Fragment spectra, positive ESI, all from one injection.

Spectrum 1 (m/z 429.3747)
+++ (> 20 %): 165.0919 [C10H13O2+]
++ (5–20 %): 149.0975 [C10H13O+] 163.1118 [C11H15O+] 164.0841 166.0949 177.0917 [C11H13O2+] 191.1088 205.1238 [C13H17O2+] 219.1375 [C14H19O2+] 429.3747 [precursor]
+ (≤ 5 %): 135.0789 136.0894 137.0963 [C9H13O+] 139.0754 164.1184 173.1328 175.1122 [C12H15O+] 201.1283 233.1547
-> Ion C29H49O2+, likely [M+H]+ of C29H48O2; structure open. Likely class: Prenol lipids. (p = 0.74). tR 639 s.
Chance of each structure for C29H48O2 [M+H]+: C=C(C)CCCC(C)CCCC(C)CCCC1(C)CCc2c(C)c(O)c(C)c(C)c2O1 30%; C=C(C)C(CCC(C)CCCC(C)C)CCC1(C)CCc2c(C)c(O)c(C)c(C)c2O1 3%; not listed 67%

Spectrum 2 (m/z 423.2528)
+++ (> 20 %): 152.9957 [C3H6O5P+] 162.9806 [C4H4O5P+] 180.9903 [C4H6O6P+] 382.4040
++ (5–20 %): 134.9859 161.1357 181.9934 199.0020 237.0533 [C8H14O6P+ (loss of C12H26O)] 383.4108 421.2099
+ (≤ 5 %): 133.0873 [C6H13O3+]
-> Ion C20H40O7P+, likely [M+H]+ of C20H39O7P; structure open. This scan alone may not settle the call. (p = 0.75). tR 639 s.
Chance of each structure for C20H39O7P [M+H]+: dibutyl 2-dibutoxyphosphorylbutanedioate, CCCCOC(=O)CC(C(=O)OCCCC)P(=O)(OCCCC)OCCCC 45%; not listed 55%

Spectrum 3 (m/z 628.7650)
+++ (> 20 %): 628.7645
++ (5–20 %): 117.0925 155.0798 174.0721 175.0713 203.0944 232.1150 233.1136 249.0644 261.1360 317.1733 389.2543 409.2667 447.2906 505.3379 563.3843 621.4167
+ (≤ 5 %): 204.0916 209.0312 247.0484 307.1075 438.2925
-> Small ions: 117.0925 C6H13O2+. tR 642 s.

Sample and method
Source: Homo sapiens
Mass spectrometer: maXis
Study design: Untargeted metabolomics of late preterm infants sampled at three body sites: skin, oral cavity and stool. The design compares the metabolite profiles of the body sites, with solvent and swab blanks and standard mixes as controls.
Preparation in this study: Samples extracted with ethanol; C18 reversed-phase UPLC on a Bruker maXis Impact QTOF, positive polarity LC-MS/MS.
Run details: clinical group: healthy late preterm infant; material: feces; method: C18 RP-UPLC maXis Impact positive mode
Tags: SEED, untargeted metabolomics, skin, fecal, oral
